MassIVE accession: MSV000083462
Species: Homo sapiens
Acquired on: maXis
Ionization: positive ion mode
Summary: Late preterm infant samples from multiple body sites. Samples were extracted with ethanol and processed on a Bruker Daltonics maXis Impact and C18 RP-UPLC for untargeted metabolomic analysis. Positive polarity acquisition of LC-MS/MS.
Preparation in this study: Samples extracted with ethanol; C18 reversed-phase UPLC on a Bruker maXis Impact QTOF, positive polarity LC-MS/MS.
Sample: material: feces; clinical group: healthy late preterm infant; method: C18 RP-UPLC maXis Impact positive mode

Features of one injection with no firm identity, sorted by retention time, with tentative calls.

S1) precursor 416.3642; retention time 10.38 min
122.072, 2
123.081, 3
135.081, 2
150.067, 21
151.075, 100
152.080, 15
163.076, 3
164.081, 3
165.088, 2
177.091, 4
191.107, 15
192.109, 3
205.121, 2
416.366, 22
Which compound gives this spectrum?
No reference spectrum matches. Candidate ion formulas, none certain: C26H46N3O+, score 0.20.

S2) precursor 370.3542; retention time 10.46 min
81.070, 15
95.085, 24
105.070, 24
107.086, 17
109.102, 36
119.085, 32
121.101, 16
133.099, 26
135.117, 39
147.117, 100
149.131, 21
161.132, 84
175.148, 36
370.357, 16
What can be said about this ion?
Ion formula probably C27H45+. The selected precursor is its M+1 isotope peak. (p = 0.83)

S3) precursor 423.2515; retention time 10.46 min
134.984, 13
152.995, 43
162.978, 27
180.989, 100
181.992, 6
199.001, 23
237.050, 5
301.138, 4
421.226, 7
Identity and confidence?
Ion C20H40O7P+, likely [M+H]+ of C20H39O7P; structure open. A better scan would help confirm this. (p = 0.81).
Peak formulas, by exact mass: m/z 134.984 C3H4O4P+ | m/z 152.995 C3H6O5P+ | m/z 162.978 C4H4O5P+ | m/z 180.989 C4H6O6P+ | m/z 199.001 C4H8O7P+
Chance of each structure for C20H39O7P [M+H]+: dibutyl 2-dibutoxyphosphorylbutanedioate, CCCCOC(=O)CC(C(=O)OCCCC)P(=O)(OCCCC)OCCCC, p=30% | (1,4-dioctoxy-1,4-dioxobutan-2-yl)phosphonic acid, CCCCCCCCOC(=O)CC(C(=O)OCCCCCCCC)P(=O)(O)O, p=11% | none of these, p=59%

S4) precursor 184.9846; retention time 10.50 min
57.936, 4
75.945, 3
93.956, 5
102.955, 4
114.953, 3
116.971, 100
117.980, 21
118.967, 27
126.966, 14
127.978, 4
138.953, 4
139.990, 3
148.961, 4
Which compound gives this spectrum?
Reads as inorganic or metal-containing ion. (p = 0.80)

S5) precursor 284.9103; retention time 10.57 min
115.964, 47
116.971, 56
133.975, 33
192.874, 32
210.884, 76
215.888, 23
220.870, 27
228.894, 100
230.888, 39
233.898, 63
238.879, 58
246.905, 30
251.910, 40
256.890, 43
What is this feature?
Reads as inorganic or metal-containing ion. (p = 0.80)

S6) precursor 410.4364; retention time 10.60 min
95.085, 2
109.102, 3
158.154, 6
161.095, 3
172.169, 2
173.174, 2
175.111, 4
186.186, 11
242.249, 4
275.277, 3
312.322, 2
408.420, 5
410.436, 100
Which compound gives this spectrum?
Ion formula C27H56NO+; adduct and structure open. A better scan would help confirm this. (p = 0.91).
Peak formulas, by exact mass: m/z 95.085 C7H11+ | m/z 109.102 C8H13+ | m/z 158.154 C9H20NO+ | m/z 172.169 C10H22NO+ | m/z 186.186 C11H24NO+ | m/z 242.249 C15H32NO+ (loss of C12H24) | m/z 410.436 C27H56NO+ (precursor)
Chance of each structure for C27H55NO [M+H]+: N-octadecylnonanamide, CCCCCCCCCCCCCCCCCCNC(=O)CCCCCCCC, p=13% | 2-heptyl-3-methylnonadecanamide, CCCCCCCCCCCCCCCCC(C)C(CCCCCCC)C(N)=O, p=7% | 3-ethyl-N-octadecylheptanamide, CCCCCCCCCCCCCCCCCCNC(=O)CC(CC)CCCC, p=3% | none of these, p=77%

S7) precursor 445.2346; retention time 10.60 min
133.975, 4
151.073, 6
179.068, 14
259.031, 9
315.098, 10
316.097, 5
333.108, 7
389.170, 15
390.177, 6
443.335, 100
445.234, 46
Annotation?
Ion formula probably C20H39NaO7P+. Some main peaks are unassigned, so the spectrum may be mixed.

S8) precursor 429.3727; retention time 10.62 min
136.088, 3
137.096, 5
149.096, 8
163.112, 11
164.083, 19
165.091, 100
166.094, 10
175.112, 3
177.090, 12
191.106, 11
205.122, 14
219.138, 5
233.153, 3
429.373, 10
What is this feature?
Ion C29H49O2+, likely [M+H]+ of C29H48O2; structure open. Class: Prenol lipids. (p = 0.74).
Peak formulas, by exact mass: m/z 137.096 C9H13O+ | m/z 149.096 C10H13O+ | m/z 163.112 C11H15O+ | m/z 165.091 C10H13O2+ | m/z 177.090 C11H13O2+ | m/z 191.106 C12H15O2+ | m/z 205.122 C13H17O2+ | m/z 219.138 C14H19O2+ | m/z 429.373 C29H49O2+ (precursor)
Chance of each structure for C29H48O2 [M+H]+: C=C(C)CCCC(C)CCCC(C)CCCC1(C)CCc2c(C)c(O)c(C)c(C)c2O1, p=30% | C=C(C)C(CCC(C)CCCC(C)C)CCC1(C)CCc2c(C)c(O)c(C)c(C)c2O1, p=3% | none of these, p=67%
